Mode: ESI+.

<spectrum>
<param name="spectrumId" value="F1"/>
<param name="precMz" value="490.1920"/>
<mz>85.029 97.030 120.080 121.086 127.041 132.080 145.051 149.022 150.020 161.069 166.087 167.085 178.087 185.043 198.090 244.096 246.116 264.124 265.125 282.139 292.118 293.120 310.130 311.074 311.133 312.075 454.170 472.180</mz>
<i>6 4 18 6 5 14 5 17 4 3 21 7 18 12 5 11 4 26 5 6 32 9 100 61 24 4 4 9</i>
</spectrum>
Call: Neutral losses: C6H12O6 to 310.130, C12H20O10 to 166.087. Low-mass fragments fit 85.029 C4H5O2+. No confident formula. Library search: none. Retention time: 0.9 min.

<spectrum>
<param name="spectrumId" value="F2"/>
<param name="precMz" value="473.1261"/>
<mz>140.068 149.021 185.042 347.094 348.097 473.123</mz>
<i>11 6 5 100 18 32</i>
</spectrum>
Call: Ion formula probably C18H26NaO13+. This ion alone may not settle the call. Retention time: 1.2 min.

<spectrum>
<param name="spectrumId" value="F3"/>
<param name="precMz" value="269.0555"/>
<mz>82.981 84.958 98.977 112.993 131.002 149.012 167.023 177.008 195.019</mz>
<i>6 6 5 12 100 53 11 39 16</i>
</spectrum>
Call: Reads as metal adduct ion. Retention time: 1.4 min.

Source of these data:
Source given for the study: food metagenome
Acquired on: maXis
Preparation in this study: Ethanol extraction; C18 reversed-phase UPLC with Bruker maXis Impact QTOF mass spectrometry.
Study design: Untargeted metabolomics of food samples from a human diet study, extracted with ethanol and analysed by LC-MS on a QTOF instrument.
Method: C18 RP-UPLC, Bruker maXis Impact QTOF
Extract: ethanol
Material: food
Project: ONR - Human Diet - QTOF
